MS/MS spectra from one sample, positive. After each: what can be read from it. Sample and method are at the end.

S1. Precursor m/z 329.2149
67.0551, 67 "C5H7+" / 69.0707, 29 "C5H9+" / 79.0551, 28 "C6H7+" / 81.0706, 100 "C6H9+" / 83.0862, 34 "C6H11+" / 87.0271, 34 "C4H7S+" / 91.0548, 26 "C7H7+" / 93.0706, 44 "C7H9+" / 95.0862, 74 "C7H11+" / 97.1016, 33 "C7H13+" / 98.9847, 87 / 105.0704, 35 "C8H9+" / 107.0860, 39 "C8H11+" / 109.0654, 29 "C7H9O+" / 109.1019, 88 "C8H13+" / 115.0581, 39 "C6H11S+" / 119.0860, 29 "C9H11+" / 121.1015, 47 "C9H13+" / 123.0810, 38 "C8H11O+" / 123.1172, 26 "C9H15+" / 125.0964, 30 "C8H13O+" / 133.1014, 40 "C10H13+" / 135.1172, 74 "C10H15+" / 149.1326, 26 "C11H17+" / 155.0889, 25 "C9H15S+" / 155.1069, 33 "C9H15O2+" / 157.1042, 31 / 159.1172, 30 "C12H15+" / 173.1177, 33 "C9H17O3+" / 251.2012, 39 "C16H27O2+ (loss of C2H6OS)" / 269.2111, 32 "C16H29O3+ (loss of C2H4S)" / 277.2168, 35 "C18H29O2+ (loss of H4OS)" / 283.0594, 45 / 293.1910, 49 / 311.2041, 99 "C18H31O2S+ (loss of H2O)" / 329.2142, 30 "C18H33O3S+ precursor"
What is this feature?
Best ion formula, uncertain: C18H33O3S+. This scan alone may not settle the call. RT = 15.6 min

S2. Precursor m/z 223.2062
67.0553, 31 "C5H7+" / 69.0710, 10 "C5H9+" / 79.0552, 20 "C6H7+" / 81.0708, 60 "C6H9+" / 83.0867, 11 "C6H11+" / 85.0655, 9 "C5H9O+" / 93.0706, 37 "C7H9+" / 95.0864, 63 "C7H11+" / 97.0658, 8 "C6H9O+" / 97.1022, 20 "C7H13+" / 105.0708, 7 "C8H9+" / 107.0860, 36 "C8H11+" / 109.1019, 81 "C8H13+" / 119.0864, 7 "C9H11+" / 121.0657, 9 / 121.1019, 42 "C9H13+" / 123.0812, 18 "C8H11O+" / 123.1176, 48 "C9H15+" / 135.0814, 9 / 135.1177, 26 "C10H15+ (loss of C5H12O)" / 139.0397, 7 / 145.1020, 8 / 147.1176, 10 / 149.0237, 82 / 149.1327, 33 "C11H17+ (loss of C4H10O)" / 161.1334, 11 "C12H17+ (loss of C3H10O)" / 163.1485, 68 "C12H19+ (loss of C3H8O)" / 167.1440, 8 "C11H19O+ (loss of C4H8)" / 177.0562, 29 / 177.1649, 27 "C13H21+ (loss of C2H6O)" / 187.1493, 24 / 205.0858, 6 / 205.1236, 6 / 205.1598, 36 / 205.1966, 20 "C15H25+ (loss of H2O)" / 223.2060, 100 "C15H27O+ precursor"
Annotation?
Ion C15H27O+, likely [M+H]+ of C15H26O; structure open. RT = 15.8 min

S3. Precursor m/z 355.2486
69.0709, 23 "C5H9+" / 81.0708, 91 "C6H9+" / 83.0863, 21 "C6H11+" / 93.0705, 42 "C7H9+" / 95.0863, 72 "C7H11+" / 99.0447, 21 "C5H7O2+" / 107.0861, 97 "C8H11+" / 109.1017, 84 "C8H13+" / 111.0445, 62 "C6H7O2+" / 111.0809, 21 "C7H11O+" / 119.0862, 48 "C9H11+" / 121.1010, 83 "C9H13+" / 123.0810, 39 "C8H11O+" / 123.1174, 54 "C9H15+" / 133.1016, 80 "C10H13+" / 135.1172, 58 "C10H15+" / 139.1118, 63 "C9H15O+" / 145.1017, 57 "C11H13+" / 147.1173, 60 "C11H15+" / 149.0963, 24 "C10H13O+" / 149.1328, 64 "C11H17+" / 151.1121, 50 "C10H15O+" / 159.1175, 86 "C12H15+" / 161.1328, 61 "C12H17+" / 173.1328, 39 "C13H17+" / 175.1487, 38 "C13H19+" / 181.1231, 21 "C11H17O2+" / 193.1224, 47 "C12H17O2+" / 199.1489, 38 / 213.1644, 55 / 217.0168, 20 / 221.1525, 35 / 255.2109, 24 "C19H27+" / 301.2177, 47 "C20H29O2+ (loss of 3 H2O)" / 319.2260, 100 / 337.2510, 53
Best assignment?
Ion C20H35O5+, likely [M+H]+ of C20H34O5; structure open. Class: Prenol lipids. RT = 15.8 min

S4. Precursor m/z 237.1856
57.0709, 10 "C4H9+" / 67.0551, 8 "C5H7+" / 69.0708, 3 / 81.0708, 15 "C6H9+" / 83.0499, 4 / 83.0860, 3 / 95.0863, 24 "C7H11+" / 97.1020, 3 / 105.0707, 4 / 107.0858, 13 "C8H11+" / 109.0654, 17 "C7H9O+" / 109.1017, 20 "C8H13+" / 119.0864, 8 "C9H11+" / 121.1016, 13 "C9H13+" / 123.0809, 3 / 133.1014, 11 "C10H13+" / 135.0813, 7 "C9H11O+" / 135.1173, 11 "C10H15+" / 137.0963, 12 "C9H13O+" / 145.1016, 7 / 147.1178, 3 / 149.1332, 8 "C11H17+ (loss of C4H8O2)" / 159.1169, 5 "C12H15+ (loss of C3H10O2)" / 163.0756, 10 / 163.1123, 4 / 173.1332, 12 "C13H17+ (loss of C2H8O2)" / 175.1489, 3 / 177.1284, 10 "C12H17O+ (loss of C3H8O)" / 179.1074, 9 "C11H15O2+ (loss of C4H10)" / 191.1436, 100 "C13H19O+ (loss of C2H6O)" / 193.1600, 17 "C13H21O+ (loss of C2H4O)" / 201.1280, 10 / 201.1650, 8 "C15H21+ (loss of 2 H2O)" / 219.1381, 37 / 219.1751, 7 "C15H23O+ (loss of H2O)" / 237.1858, 10 "C15H25O2+ precursor"
Identity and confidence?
Ion C15H25O2+, likely [M+H]+ of C15H24O2; structure open. RT = 15.7 min

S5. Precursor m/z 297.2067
57.0709, 15 "C4H9+" / 67.0552, 30 "C5H7+" / 69.0708, 22 "C5H9+" / 71.0864, 21 "C5H11+" / 81.0343, 11 "C5H5O+" / 81.0707, 63 "C6H9+" / 83.0864, 16 "C6H11+" / 85.0656, 14 "C5H9O+" / 85.1021, 21 "C6H13+" / 93.0705, 17 "C7H9+" / 95.0499, 18 "C6H7O+" / 95.0863, 67 "C7H11+" / 97.0655, 12 "C6H9O+" / 97.1018, 22 "C7H13+" / 99.0812, 27 "C6H11O+" / 107.0862, 22 "C8H11+" / 109.1017, 61 "C8H13+" / 113.0602, 13 "C6H9O2+" / 113.0966, 28 "C7H13O+" / 121.1016, 32 "C9H13+" / 123.0808, 33 "C8H11O+" / 123.1174, 28 "C9H15+" / 125.0966, 25 "C8H13O+" / 133.1017, 22 "C10H13+" / 135.1173, 22 "C10H15+" / 137.1329, 15 "C10H17+" / 139.1119, 16 "C9H15O+" / 147.1172, 21 "C11H15+" / 149.1328, 19 "C11H17+" / 161.1330, 12 "C12H17+" / 163.1122, 16 "C11H15O+" / 239.1645, 13 "C14H23O3+ (loss of C3H6O)" / 243.2119, 15 / 261.2221, 36 / 279.1974, 15 "C17H27O3+ (loss of H2O)" / 279.2323, 100
What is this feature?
Best ion formula, uncertain: C17H29O4+. RT = 15.7 min

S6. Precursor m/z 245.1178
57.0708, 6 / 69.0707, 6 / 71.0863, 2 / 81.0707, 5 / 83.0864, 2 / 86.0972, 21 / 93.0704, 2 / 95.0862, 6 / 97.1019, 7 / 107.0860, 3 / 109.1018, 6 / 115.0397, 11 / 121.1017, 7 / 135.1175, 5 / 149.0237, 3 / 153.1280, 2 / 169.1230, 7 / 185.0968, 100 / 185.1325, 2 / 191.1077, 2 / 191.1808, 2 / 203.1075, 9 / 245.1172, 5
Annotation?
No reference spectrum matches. Formula: undetermined. Precursor loses C2H4O2 to 185.0968. Low-mass fragments fit 135.1175 C10H15+, 121.1017 C9H13+, 115.0397 C5H7O3+, 109.1018 C8H13+, 97.1019 C7H13+, 95.0862 C7H11+, 86.0972 C5H12N+, 81.0707 C6H9+, 69.0707 C5H9+, 57.0708 C4H9+. Possible markers: 86.0972 (leucine or isoleucine immonium). RT = 15.7 min

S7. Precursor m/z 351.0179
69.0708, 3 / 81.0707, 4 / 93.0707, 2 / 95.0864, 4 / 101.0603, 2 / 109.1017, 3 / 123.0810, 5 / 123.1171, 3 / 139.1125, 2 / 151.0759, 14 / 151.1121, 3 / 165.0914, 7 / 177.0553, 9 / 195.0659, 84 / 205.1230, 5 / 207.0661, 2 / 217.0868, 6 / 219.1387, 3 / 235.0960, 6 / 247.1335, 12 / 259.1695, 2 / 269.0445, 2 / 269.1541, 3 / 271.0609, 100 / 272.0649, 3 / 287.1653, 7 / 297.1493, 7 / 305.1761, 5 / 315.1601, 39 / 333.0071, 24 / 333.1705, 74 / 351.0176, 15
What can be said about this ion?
Ion C15H11O8S+, likely [M+H]+ of C15H10O8S; structure open. RT = 15.7 min

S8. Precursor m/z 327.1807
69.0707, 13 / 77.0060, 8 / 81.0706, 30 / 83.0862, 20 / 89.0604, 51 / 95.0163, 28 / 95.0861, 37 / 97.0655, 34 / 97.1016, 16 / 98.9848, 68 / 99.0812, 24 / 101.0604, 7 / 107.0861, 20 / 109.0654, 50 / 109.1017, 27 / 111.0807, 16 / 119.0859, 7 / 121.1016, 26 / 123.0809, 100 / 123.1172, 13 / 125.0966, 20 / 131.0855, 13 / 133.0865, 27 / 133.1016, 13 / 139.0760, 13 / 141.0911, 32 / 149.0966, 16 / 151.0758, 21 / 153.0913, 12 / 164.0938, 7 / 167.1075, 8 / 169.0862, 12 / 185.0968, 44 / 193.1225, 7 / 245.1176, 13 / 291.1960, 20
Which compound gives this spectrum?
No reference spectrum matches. Formula: undetermined. Low-mass fragments fit 133.1016 C10H13+, 133.0865 C6H13O3+, 131.0855 C10H11+, 123.1172 C9H15+, 121.1016 C9H13+, 119.0859 C9H11+, 109.1017 C8H13+, 109.0654 C7H9O+, 107.0861 C8H11+, 101.0604 C5H9O2+, 99.0812 C6H11O+, 97.1016 C7H13+, 97.0655 C6H9O+, 95.0861 C7H11+, 89.0604 C4H9O2+, 83.0862 C6H11+, 81.0706 C6H9+, 69.0707 C5H9+. Possible markers: 133.0865 (polyethylene glycol unit), 89.0604 (polyethylene glycol unit). RT = 15.6 min

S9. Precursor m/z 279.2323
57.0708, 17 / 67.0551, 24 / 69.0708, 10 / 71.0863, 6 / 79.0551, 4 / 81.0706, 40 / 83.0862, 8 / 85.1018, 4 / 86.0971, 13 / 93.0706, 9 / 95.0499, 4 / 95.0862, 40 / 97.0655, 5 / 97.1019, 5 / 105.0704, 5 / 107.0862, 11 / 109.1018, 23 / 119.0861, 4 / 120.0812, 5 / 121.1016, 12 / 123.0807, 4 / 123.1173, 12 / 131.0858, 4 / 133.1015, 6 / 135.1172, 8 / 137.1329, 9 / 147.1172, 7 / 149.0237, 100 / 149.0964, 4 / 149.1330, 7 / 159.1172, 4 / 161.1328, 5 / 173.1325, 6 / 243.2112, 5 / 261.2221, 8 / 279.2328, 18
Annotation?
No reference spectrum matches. Formula: undetermined. Low-mass fragments fit 149.1330 C11H17+, 147.1172 C11H15+, 137.1329 C10H17+, 135.1172 C10H15+, 133.1015 C10H13+, 123.1173 C9H15+, 121.1016 C9H13+, 109.1018 C8H13+, 107.0862 C8H11+, 97.1019 C7H13+, 97.0655 C6H9O+, 95.0862 C7H11+, 93.0706 C7H9+, 86.0971 C5H12N+, 83.0862 C6H11+, 81.0706 C6H9+, 71.0863 C5H11+, 69.0708 C5H9+, 67.0551 C5H7+, 57.0708 C4H9+. RT = 15.6 min

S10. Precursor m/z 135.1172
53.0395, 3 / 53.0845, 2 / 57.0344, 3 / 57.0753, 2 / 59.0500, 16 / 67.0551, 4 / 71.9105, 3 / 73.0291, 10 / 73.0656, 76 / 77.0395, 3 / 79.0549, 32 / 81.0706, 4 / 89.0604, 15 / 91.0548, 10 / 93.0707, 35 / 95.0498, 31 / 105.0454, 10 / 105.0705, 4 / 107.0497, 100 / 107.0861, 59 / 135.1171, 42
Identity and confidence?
Ion formula C10H15+; adduct and structure open. RT = 15.7 min

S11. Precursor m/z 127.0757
53.0397, 3 / 55.0553, 12 "C4H7+ (loss of C3H4O2)" / 57.0345, 20 "C3H5O+ (loss of C4H6O)" / 57.0710, 17 "C4H9+ (loss of C3H2O2)" / 67.0552, 43 "C5H7+ (loss of C2H4O2)" / 69.0342, 3 / 69.0710, 16 "C5H9+ (loss of C2H2O2)" / 71.0500, 21 "C4H7O+ (loss of C3H4O)" / 79.0551, 19 "C6H7+ (loss of CH4O2)" / 81.0303, 2 / 81.0347, 15 "C5H5O+ (loss of C2H6O)" / 81.0707, 100 "C6H9+ (loss of CH2O2)" / 82.0663, 3 / 83.0501, 12 "C5H7O+ (loss of C2H4O)" / 83.0862, 4 / 85.0296, 6 "C4H5O2+ (loss of C3H6)" / 85.0655, 30 "C5H9O+ (loss of C2H2O)" / 87.0449, 4 / 99.0811, 5 "C6H11O+ (loss of CO)" / 109.0293, 11 / 109.0655, 40 "C7H9O+ (loss of H2O)" / 109.1017, 65 / 127.0758, 35 "C7H11O2+ precursor"
Annotation?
Ion C7H11O2+, likely [M+H]+ of C7H10O2; structure open. RT = 15.8 min

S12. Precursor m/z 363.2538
57.0345, 5 "C3H5O+" / 67.0551, 15 "C5H7+" / 69.0708, 12 "C5H9+" / 71.0500, 11 "C4H7O+" / 79.0550, 12 "C6H7+" / 81.0707, 26 "C6H9+" / 83.0862, 10 "C6H11+" / 85.0657, 5 "C5H9O+" / 91.0550, 15 "C7H7+" / 93.0706, 21 "C7H9+" / 95.0499, 6 "C6H7O+" / 95.0861, 25 "C7H11+" / 99.0810, 10 "C6H11O+" / 105.0706, 24 "C8H9+" / 107.0861, 16 "C8H11+" / 117.0706, 11 "C9H9+" / 119.0861, 17 "C9H11+" / 121.1015, 18 "C9H13+" / 123.0808, 6 "C8H11O+" / 129.0702, 11 "C10H9+" / 131.0860, 18 "C10H11+" / 133.1012, 18 "C10H13+" / 135.0807, 11 "C9H11O+" / 143.0861, 11 "C11H11+" / 145.1015, 14 "C11H13+" / 147.1168, 13 "C11H15+" / 149.0964, 10 "C10H13O+" / 157.1014, 14 "C12H13+" / 159.1173, 13 "C12H15+" / 171.1174, 11 "C13H15+" / 173.1333, 11 "C13H17+" / 183.1182, 5 "C14H15+" / 251.0474, 100 / 271.1700, 5 / 317.1747, 9 / 363.2527, 14 "C22H35O4+ precursor"
What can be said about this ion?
Ion C22H35O4+, likely [M+H]+ of C22H34O4; structure open. RT = 15.7 min

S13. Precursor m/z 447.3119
81.0707, 24 "C6H9+" / 83.0862, 11 "C6H11+" / 91.0582, 19 / 93.0707, 11 "C7H9+" / 95.0863, 59 "C7H11+" / 99.0812, 22 "C6H11O+" / 107.0860, 30 "C8H11+" / 109.1019, 35 "C8H13+" / 113.0963, 34 "C7H13O+" / 119.0862, 18 "C9H11+" / 121.1021, 19 "C9H13+" / 129.0705, 17 "C10H9+" / 135.1175, 11 "C10H15+" / 143.0857, 12 "C11H11+" / 145.1017, 28 "C11H13+" / 147.1171, 11 "C11H15+" / 155.0866, 17 "C12H11+" / 159.1173, 29 "C12H15+" / 161.1329, 17 "C12H17+" / 169.1014, 30 "C13H13+" / 173.1332, 19 "C13H17+" / 183.1175, 17 "C14H15+" / 187.1485, 27 "C14H19+" / 197.1333, 19 "C15H17+" / 209.1330, 44 "C16H17+" / 211.1489, 100 "C16H19+" / 225.1646, 21 "C17H21+" / 237.1647, 19 "C18H21+" / 251.1798, 27 / 253.1955, 29 "C19H25+" / 271.2061, 11 "C19H27O+" / 281.2272, 11 "C21H29+" / 361.0269, 23 / 365.2860, 47 "C26H37O+ (loss of CH6O4)" / 383.2967, 11 "C26H39O2+ (loss of CH2O2 + H2O)" / 411.2891, 42
Which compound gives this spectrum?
Best ion formula, uncertain: C27H43O5+. RT = 15.7 min

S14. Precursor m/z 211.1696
57.0343, 12 "C3H5O+" / 57.0708, 16 "C4H9+" / 67.0551, 16 "C5H7+" / 69.0707, 28 "C5H9+" / 71.0500, 22 "C4H7O+" / 81.0708, 39 "C6H9+" / 83.0501, 7 "C5H7O+" / 83.0862, 30 "C6H11+" / 85.0655, 13 "C5H9O+" / 93.0707, 23 "C7H9+" / 95.0498, 17 "C6H7O+" / 95.0862, 68 "C7H11+" / 97.0658, 7 "C6H9O+" / 97.1018, 28 "C7H13+" / 99.0449, 7 "C5H7O2+" / 99.0811, 7 "C6H11O+" / 105.0341, 100 / 105.0704, 14 "C8H9+" / 107.0859, 14 "C8H11+" / 109.1017, 83 "C8H13+" / 113.0600, 7 "C6H9O2+ (loss of C7H14)" / 119.0861, 18 / 121.1015, 53 "C9H13+ (loss of C4H10O2)" / 123.0810, 15 "C8H11O+ (loss of C5H12O)" / 123.1174, 42 "C9H15+ (loss of C4H8O2)" / 133.1016, 49 "C10H13+ (loss of C3H10O2)" / 135.1176, 8 "C10H15+ (loss of C3H8O2)" / 137.0966, 22 "C9H13O+ (loss of C4H10O)" / 137.1329, 19 "C10H17+ (loss of C3H6O2)" / 147.1171, 20 "C11H15+ (loss of C2H8O2)" / 151.1121, 37 "C10H15O+ (loss of C3H8O)" / 175.1121, 17 / 175.1489, 32 "C13H19+ (loss of 2 H2O)" / 193.1227, 39 / 193.1597, 26 "C13H21O+ (loss of H2O)" / 211.1699, 20 "C13H23O2+ precursor"
Annotation?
Ion C13H23O2+, likely [M+H]+ of C13H22O2; structure open. RT = 15.6 min

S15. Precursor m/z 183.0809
57.0707, 3 / 67.0551, 3 / 69.0708, 5 / 81.0707, 8 / 83.0861, 2 / 95.0498, 4 / 95.0862, 11 / 105.0341, 100 "C7H5O+ benzoyl" / 106.0372, 2 / 109.1017, 12 / 113.9641, 7 / 123.0808, 7 / 123.1173, 9 / 137.0963, 4 / 137.1328, 2 / 141.9591, 3 / 165.0911, 3 / 183.0809, 43 "C13H11O+ precursor"
What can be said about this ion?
Likely Benzophenone, O=C(c1ccccc1)c1ccccc1 (C13H10O, [M+H]+). RT = 15.8 min.
Chance of each structure for C13H10O [M+H]+: Benzophenone, O=C(c1ccccc1)c1ccccc1, p=71%; something else, p=29%

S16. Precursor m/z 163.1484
55.0553, 34 "C4H7+" / 57.0709, 65 "C4H9+" / 58.9261, 3 / 73.0655, 8 / 79.0549, 20 "C6H7+ (loss of C6H12)" / 81.0706, 24 "C6H9+ (loss of C6H10)" / 83.0863, 8 "C6H11+ (loss of C6H8)" / 85.1014, 4 / 89.0604, 100 / 91.0551, 5 "C7H7+ (loss of C5H12)" / 93.0706, 20 "C7H9+ (loss of C5H10)" / 95.0167, 8 / 95.0862, 17 "C7H11+ (loss of C5H8)" / 101.0967, 26 / 107.0710, 32 / 107.0861, 33 "C8H11+ (loss of C4H8)" / 117.0708, 7 / 119.9753, 5 / 121.0652, 28 / 121.1017, 35 "C9H13+ (loss of C3H6)" / 135.0810, 5 / 135.1169, 6 "C10H15+ (loss of C2H4)" / 145.0650, 18 / 145.1013, 8 / 163.1483, 71 "C12H19+ precursor"
Annotation?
Ion formula C12H19+; adduct and structure open. Possibly formed in the source. RT = 15.8 min

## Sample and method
Organism or sample type: Mus musculus
Acquired on: Q-Exactive
Study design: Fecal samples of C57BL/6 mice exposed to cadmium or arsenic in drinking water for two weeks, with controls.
Sample metadata: material: feces; method: nanoLC Q-Exactive positive DDA; strain: C57BL/6; time: 2 weeks exposure; medium: drinking water
Project: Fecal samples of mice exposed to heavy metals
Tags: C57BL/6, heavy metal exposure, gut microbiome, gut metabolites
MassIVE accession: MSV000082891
